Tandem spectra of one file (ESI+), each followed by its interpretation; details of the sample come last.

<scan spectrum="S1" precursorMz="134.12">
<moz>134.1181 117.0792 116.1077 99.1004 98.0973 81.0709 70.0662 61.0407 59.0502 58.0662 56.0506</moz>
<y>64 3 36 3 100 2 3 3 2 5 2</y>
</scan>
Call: Fragments with one fitting formula: 116.1077 C6H14NO+. No formula scored well. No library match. RT 399 s.

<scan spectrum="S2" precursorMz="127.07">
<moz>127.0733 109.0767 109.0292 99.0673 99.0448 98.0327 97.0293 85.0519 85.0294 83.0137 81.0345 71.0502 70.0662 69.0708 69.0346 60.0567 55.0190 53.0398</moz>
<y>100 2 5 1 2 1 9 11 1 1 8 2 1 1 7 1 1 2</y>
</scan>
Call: No formula scored well. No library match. RT 364 s.

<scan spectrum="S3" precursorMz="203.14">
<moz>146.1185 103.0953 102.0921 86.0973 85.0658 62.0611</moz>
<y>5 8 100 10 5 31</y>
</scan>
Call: Fragments with one fitting formula: 102.0921 C5H12NO+, 86.0973 C5H12N+, 62.0611 C2H8NO+. No formula scored well. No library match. RT 398 s.

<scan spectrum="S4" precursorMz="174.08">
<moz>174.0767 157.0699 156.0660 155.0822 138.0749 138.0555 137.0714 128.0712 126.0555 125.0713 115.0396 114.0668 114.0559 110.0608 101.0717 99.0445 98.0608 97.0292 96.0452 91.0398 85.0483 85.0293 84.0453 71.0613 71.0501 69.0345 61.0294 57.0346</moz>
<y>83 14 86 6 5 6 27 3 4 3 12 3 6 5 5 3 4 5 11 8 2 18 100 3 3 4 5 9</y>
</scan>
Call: No formula scored well. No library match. RT 361 s.

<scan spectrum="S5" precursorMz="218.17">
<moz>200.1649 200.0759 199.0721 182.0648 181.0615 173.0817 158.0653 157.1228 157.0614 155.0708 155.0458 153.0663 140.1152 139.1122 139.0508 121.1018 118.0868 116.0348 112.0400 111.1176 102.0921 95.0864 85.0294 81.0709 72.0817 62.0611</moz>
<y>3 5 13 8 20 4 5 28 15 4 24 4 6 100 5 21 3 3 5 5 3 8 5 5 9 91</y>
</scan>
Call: Fragments with one fitting formula: 72.0817 C4H10N+. No formula scored well. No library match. RT 394 s.

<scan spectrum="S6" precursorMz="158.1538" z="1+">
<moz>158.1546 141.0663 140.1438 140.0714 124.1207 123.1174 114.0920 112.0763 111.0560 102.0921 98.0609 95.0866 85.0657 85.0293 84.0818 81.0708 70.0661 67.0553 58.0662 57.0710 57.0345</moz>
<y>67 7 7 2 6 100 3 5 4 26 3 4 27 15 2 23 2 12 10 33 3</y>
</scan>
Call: Fragments with one fitting formula: 140.1438 C9H18N+, 102.0921 C5H12NO+, 85.0657 C5H9O+. No formula scored well. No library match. RT 386 s.

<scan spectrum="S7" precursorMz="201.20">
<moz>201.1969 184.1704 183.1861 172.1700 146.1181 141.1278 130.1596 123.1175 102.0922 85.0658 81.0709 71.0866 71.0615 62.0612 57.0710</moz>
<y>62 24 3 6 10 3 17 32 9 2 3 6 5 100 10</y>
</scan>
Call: No formula scored well. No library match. RT 376 s.

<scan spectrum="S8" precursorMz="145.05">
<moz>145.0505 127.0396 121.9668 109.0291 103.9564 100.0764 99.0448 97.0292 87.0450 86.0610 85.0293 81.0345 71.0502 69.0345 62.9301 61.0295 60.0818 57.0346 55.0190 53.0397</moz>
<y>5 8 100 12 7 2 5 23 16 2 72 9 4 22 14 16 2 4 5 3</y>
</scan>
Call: Fragments with one fitting formula: 127.0396 C6H7O3+, 99.0448 C5H7O2+, 97.0292 C5H5O2+, 87.0450 C4H7O2+, 85.0293 C4H5O2+, 81.0345 C5H5O+, 69.0345 C4H5O+, 61.0295 C2H5O2+. Commonly read as 85.0293 (the acylcarnitine marker), though other structures fit. No formula scored well. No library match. RT 357 s.

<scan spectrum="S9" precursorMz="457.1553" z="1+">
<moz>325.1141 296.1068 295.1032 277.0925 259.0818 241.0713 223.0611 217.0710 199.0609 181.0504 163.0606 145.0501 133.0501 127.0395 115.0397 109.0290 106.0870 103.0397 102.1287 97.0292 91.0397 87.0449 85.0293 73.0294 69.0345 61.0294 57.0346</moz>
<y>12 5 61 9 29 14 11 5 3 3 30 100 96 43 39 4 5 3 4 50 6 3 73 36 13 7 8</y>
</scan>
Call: Fragments with one fitting formula: 127.0395 C6H7O3+, 115.0397 C5H7O3+, 97.0292 C5H5O2+, 91.0397 C3H7O3+, 85.0293 C4H5O2+, 73.0294 C3H5O2+, 69.0345 C4H5O+, 61.0294 C2H5O2+, 57.0346 C3H5O+. No formula scored well. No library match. RT 359 s.

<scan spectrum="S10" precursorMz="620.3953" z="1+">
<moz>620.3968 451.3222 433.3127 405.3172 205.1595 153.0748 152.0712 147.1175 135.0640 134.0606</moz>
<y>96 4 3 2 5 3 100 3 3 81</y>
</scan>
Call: No formula scored well. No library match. RT 375 s.

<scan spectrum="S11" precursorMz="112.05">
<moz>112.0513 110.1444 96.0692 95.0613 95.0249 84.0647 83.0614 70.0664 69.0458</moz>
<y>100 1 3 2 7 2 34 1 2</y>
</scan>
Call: Fragments with one fitting formula: 95.0249 C4H3N2O+, 69.0458 C3H5N2+. No formula scored well. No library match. RT 374 s.

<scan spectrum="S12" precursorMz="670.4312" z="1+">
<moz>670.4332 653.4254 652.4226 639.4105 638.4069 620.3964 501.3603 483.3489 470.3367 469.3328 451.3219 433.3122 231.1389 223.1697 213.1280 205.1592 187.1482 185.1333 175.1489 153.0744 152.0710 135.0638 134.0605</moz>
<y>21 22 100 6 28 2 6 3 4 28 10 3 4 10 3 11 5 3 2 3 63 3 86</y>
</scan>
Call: No formula scored well. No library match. RT 394 s.

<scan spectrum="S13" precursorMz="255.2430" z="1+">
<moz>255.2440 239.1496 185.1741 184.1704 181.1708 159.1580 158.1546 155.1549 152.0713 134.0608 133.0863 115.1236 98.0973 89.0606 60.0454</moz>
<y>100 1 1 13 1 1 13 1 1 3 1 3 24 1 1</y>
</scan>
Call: Fragments with one fitting formula: 115.1236 C6H15N2+, 98.0973 C6H12N+. No formula scored well. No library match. RT 371 s.

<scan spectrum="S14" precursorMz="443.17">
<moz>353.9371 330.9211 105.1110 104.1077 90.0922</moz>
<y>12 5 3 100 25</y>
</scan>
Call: Fragments with one fitting formula: 104.1077 C5H14NO+, 90.0922 C4H12NO+. Commonly read as 104.1077 (choline), though other structures fit. No formula scored well. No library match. RT 401 s.

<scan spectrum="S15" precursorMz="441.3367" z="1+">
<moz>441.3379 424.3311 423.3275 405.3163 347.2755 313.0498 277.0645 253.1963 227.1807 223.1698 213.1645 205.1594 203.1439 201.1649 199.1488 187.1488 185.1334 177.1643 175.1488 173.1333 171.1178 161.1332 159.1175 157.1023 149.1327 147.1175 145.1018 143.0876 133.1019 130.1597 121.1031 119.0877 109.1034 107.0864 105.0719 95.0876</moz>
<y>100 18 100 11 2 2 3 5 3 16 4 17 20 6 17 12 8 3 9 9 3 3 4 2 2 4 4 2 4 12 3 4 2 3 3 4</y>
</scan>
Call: Fragments with one fitting formula: 173.1333 C13H17+, 130.1597 C8H20N+. No formula scored well. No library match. RT 380 s.

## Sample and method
Sample origin: Avena barbata
Acquired on: Q Exactive
Preparation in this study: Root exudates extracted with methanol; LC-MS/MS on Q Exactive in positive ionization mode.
Sample metadata: time: 3 weeks; extract: methanol; material: root exudate; method: positive mode, MS/MS, Q Exactive; setting: hydroponic culture
Data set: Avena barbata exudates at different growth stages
